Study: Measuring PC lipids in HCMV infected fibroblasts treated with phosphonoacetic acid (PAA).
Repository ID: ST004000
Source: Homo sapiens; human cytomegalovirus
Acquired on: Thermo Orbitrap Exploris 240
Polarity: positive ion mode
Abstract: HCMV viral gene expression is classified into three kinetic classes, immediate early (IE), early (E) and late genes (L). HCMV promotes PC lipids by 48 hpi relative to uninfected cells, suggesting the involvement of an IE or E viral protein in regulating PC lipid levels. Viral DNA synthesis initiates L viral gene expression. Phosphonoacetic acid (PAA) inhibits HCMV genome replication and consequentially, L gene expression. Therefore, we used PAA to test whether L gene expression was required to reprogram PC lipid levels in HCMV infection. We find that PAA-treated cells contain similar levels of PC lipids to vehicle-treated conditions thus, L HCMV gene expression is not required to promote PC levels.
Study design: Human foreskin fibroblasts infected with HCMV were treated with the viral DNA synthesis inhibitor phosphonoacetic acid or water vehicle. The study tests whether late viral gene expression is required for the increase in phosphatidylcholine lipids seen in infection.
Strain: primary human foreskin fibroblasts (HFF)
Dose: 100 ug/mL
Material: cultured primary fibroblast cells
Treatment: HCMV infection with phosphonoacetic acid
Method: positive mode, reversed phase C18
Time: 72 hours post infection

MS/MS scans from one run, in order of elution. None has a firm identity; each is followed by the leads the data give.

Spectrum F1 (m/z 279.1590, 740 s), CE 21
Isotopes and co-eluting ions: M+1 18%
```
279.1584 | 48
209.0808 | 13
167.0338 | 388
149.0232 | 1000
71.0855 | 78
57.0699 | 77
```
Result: [M+H]+ of C16H22O4; best candidate, uncertain: MEHP, CCCCC(CC)COC(=O)c1ccccc1C(=O)O. Class: Benzene and substituted derivatives. Confidence 0.67.
Ranked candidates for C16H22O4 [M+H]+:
- MEHP, CCCCC(CC)COC(=O)c1ccccc1C(=O)O, p=67%
- Octyl hydrogen phthalate, CCCCCCCCOC(=O)c1ccccc1C(=O)O, p=4%
- not listed, p=29%

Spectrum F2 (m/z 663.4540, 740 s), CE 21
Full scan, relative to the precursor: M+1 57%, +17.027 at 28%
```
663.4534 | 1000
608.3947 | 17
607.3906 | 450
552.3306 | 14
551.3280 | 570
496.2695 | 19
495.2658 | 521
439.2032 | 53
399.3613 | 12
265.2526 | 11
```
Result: Fragment formulas: 607.3906 C38H56O4P+, 551.3280 C34H48O4P+, 495.2658 C30H40O4P+, 439.2032 C26H32O4P+. Likely Tris(2,4-di-tert-butylphenyl)phosphate, CC(C)(C)c1ccc(OP(=O)(Oc2ccc(C(C)(C)C)cc2C(C)(C)C)Oc2ccc(C(C)(C)C)cc2C(C)(C)C)c(C(C)(C)C)c1 or a close isomer (C42H63O4P, [M+H]+). Class: Organic phosphoric acids and derivatives. Confidence 0.75.
Ranked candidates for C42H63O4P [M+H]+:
- Tris(2,4-di-tert-butylphenyl)phosphate, CC(C)(C)c1ccc(OP(=O)(Oc2ccc(C(C)(C)C)cc2C(C)(C)C)Oc2ccc(C(C)(C)C)cc2C(C)(C)C)c(C(C)(C)C)c1, p=40%
- tris(3,5-ditert-butylphenyl) phosphate, CC(C)(C)c1cc(OP(=O)(Oc2cc(C(C)(C)C)cc(C(C)(C)C)c2)Oc2cc(C(C)(C)C)cc(C(C)(C)C)c2)cc(C(C)(C)C)c1, p=4%
- not listed, p=56%

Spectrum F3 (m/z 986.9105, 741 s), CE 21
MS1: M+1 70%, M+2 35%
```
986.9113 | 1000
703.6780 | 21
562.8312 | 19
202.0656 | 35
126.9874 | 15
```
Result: Best ion formula, uncertain: C63H120NO6+. This scan alone may not settle the call.

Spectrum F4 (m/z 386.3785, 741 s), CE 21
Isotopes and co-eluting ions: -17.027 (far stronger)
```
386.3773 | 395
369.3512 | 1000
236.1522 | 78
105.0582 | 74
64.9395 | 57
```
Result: Best ion formula, uncertain: C27H48N+. Confidence 0.79.

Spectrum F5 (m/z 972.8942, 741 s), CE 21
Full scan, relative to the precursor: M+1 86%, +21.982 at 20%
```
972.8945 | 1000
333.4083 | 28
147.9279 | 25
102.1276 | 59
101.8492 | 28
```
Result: Best ion formula, uncertain: C62H118NO6+. This scan alone may not settle the call.

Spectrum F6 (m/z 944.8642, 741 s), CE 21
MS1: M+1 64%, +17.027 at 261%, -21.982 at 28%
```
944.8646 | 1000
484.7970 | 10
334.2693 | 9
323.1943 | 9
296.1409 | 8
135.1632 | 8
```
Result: Best ion formula, uncertain: C60H114NO6+. This scan alone may not settle the call.

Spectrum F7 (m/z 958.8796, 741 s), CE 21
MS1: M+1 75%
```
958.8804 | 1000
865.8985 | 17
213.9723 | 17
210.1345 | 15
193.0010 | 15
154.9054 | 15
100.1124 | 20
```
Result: Best ion formula, uncertain: C61H116NO6+.

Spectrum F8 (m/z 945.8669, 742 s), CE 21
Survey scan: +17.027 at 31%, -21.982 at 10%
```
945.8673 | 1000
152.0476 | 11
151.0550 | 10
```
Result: Best ion formula, uncertain: C60H114NO6+.

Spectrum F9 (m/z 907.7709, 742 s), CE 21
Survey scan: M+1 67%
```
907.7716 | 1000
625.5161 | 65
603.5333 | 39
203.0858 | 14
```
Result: Fragment formulas: 625.5161 C39H70NaO4+, 203.0858 C16H11+. Best ion formula, uncertain: C57H104NaO6+.

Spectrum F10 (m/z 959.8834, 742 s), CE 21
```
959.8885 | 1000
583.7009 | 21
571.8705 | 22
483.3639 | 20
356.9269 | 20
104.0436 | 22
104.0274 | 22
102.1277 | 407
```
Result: Best ion formula, uncertain: C61H116NO6+. What was isolated is the M+1 isotope of that ion. Confidence 0.72.

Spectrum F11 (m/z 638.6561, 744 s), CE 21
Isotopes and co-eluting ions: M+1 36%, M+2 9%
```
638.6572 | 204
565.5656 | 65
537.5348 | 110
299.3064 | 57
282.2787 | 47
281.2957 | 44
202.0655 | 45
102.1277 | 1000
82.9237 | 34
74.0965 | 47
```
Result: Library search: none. Ranked ion formulas (unconfirmed): C40H84N3O2+, score 0.64.

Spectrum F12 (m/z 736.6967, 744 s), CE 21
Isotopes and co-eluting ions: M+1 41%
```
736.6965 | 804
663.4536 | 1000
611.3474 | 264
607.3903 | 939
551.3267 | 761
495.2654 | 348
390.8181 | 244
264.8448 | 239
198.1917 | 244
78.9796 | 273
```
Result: Best ion formula, uncertain: C50H90NO2+. This scan alone may not settle the call.

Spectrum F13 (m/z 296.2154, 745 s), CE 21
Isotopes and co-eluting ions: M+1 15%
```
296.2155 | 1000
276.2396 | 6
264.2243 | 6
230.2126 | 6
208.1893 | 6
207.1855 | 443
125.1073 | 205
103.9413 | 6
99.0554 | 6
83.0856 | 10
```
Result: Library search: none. Ranked ion formulas (unconfirmed): C16H30N3S+, score 0.76. Top candidate: [M+H]+ of C16H29N3S.

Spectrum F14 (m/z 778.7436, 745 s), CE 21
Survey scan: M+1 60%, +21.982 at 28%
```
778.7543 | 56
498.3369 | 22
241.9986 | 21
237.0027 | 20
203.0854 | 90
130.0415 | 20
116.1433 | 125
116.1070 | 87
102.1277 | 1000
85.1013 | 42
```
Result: Best ion formula, uncertain: C53H96NO2+. Class: Steroids and steroid derivatives. Confidence 0.77.

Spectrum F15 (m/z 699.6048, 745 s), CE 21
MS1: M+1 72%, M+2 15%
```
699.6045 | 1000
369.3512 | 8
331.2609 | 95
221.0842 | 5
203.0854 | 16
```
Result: Tentatively the lipid CE 20:2 (C47H80O2, [M+Na]+). This ion alone may not settle the call. Confidence 0.85.
